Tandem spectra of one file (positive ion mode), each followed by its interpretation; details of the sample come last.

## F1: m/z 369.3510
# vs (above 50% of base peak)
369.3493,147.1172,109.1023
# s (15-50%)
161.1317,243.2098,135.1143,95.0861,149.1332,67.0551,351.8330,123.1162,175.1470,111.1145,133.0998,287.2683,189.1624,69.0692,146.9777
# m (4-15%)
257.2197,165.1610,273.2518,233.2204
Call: The ion is C27H45+.

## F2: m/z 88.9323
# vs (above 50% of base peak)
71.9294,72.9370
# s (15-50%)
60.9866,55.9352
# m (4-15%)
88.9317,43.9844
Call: Likely inorganic or metal-containing ion.

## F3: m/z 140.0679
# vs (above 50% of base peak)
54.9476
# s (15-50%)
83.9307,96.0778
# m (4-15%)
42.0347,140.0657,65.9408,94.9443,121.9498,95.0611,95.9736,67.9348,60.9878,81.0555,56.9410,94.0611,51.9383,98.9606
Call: Neutral losses: CO2 to 96.0778. Low-mass fragments fit 42.0347 C2H4N+.

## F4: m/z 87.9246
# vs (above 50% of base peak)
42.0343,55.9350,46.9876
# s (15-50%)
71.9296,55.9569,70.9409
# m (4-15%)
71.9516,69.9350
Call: Likely inorganic or metal-containing ion.

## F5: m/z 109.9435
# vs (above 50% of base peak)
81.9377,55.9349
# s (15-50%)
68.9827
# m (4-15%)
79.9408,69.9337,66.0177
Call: Likely inorganic or metal-containing ion.

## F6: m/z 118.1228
# vs (above 50% of base peak)
59.0735,44.0501 [C2H6N+],58.0656 [C3H8N+],72.0812 [C4H10N+],72.9371
# s (15-50%)
100.1126 [C6H14N+],45.0341 [C2H5O+],74.0968 [C4H12N+],71.9294,118.1220 [C6H16NO+ (precursor)]
# m (4-15%)
46.0656 [C2H8N+],67.9352,89.9388
Call: [M+H]+ of C6H15NO, probably N,N-Diethylethanolamine, CCN(CC)CCO. Class: Organonitrogen compounds.
Ranked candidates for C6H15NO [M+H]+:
  N,N-Diethylethanolamine, CCN(CC)CCO 84%
  not listed 16%

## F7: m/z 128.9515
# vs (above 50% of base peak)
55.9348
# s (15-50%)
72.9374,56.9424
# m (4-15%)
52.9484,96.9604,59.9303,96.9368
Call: Likely inorganic or metal-containing ion.

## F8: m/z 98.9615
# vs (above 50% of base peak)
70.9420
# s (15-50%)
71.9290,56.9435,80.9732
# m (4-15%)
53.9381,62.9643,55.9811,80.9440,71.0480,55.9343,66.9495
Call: Likely inorganic or metal-containing ion.

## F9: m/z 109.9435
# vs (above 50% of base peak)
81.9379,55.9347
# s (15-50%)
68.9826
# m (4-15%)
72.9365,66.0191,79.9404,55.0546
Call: Likely inorganic or metal-containing ion.

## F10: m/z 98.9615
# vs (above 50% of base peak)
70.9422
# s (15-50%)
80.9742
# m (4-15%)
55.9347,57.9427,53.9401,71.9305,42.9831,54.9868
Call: Likely inorganic or metal-containing ion.

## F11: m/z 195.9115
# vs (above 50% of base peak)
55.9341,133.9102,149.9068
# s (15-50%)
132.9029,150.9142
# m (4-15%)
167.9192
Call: Likely inorganic or metal-containing ion.

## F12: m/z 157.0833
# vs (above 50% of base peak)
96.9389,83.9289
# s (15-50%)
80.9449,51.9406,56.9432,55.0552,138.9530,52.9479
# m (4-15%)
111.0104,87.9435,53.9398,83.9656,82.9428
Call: Likely inorganic or metal-containing ion.

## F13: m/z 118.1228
# vs (above 50% of base peak)
59.0733,44.0500 [C2H6N+],58.0656 [C3H8N+],72.0812 [C4H10N+]
# s (15-50%)
72.9368,45.0339 [C2H5O+],100.1117 [C6H14N+],118.1228 [C6H16NO+ (precursor)],71.9295,74.0967 [C4H12N+]
# m (4-15%)
67.9360,55.9350,60.9877,46.0658 [C2H8N+],89.9407
Call: [M+H]+ of C6H15NO, probably N,N-Diethylethanolamine, CCN(CC)CCO. Class: Organonitrogen compounds.
Ranked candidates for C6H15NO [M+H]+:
  N,N-Diethylethanolamine, CCN(CC)CCO 84%
  not listed 16%

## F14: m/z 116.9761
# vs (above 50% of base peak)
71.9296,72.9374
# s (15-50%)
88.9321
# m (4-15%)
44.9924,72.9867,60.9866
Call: Likely inorganic or metal-containing ion.

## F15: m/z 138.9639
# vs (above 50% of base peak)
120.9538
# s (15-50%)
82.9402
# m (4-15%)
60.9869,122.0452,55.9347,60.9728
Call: Likely inorganic or metal-containing ion.

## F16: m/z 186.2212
# vs (above 50% of base peak)
186.2211 [C12H28N+ (precursor)],130.1588 [C8H20N+]
# s (15-50%)
57.0703 [C4H9+]
# m (4-15%)
74.0962 [C4H12N+],41.0388 [C3H5+],84.0817,86.0586,113.9627,44.0499 [C2H6N+],140.1407,100.9305,110.9501,98.9324,84.9574
# w (below 4%)
72.9360,139.9118,89.9358
Call: Best ion formula, uncertain: C12H28N+. This spectrum alone may not be enough to confirm it.

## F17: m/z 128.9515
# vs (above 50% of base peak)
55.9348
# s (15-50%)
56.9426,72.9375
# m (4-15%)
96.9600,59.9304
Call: Likely inorganic or metal-containing ion.

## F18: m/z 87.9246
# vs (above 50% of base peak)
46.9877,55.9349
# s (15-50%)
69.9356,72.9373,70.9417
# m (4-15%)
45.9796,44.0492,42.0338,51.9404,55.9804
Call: Likely inorganic or metal-containing ion.

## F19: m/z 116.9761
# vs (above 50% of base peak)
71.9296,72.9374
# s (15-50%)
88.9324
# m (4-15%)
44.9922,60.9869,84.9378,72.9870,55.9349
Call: Likely inorganic or metal-containing ion.

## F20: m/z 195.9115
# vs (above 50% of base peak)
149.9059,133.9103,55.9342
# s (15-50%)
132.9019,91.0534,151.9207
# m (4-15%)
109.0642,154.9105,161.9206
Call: Likely inorganic or metal-containing ion.

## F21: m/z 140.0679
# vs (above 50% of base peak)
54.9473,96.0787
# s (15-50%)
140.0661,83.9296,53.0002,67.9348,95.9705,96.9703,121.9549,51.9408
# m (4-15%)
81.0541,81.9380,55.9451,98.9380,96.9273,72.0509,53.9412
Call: Best ion formula, uncertain: C5H11NNaO2+. This spectrum alone may not be enough to confirm it. Some main peaks are unassigned, so the spectrum may be mixed.

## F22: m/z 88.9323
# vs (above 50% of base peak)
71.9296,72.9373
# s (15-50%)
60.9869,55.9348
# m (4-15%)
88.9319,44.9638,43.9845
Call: Likely inorganic or metal-containing ion.

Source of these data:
Organism: Homo sapiens
Instrument: 6545 Q-TOF LC/MS
Project: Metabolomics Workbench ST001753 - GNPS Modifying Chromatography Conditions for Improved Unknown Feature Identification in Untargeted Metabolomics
Keywords: GNPS
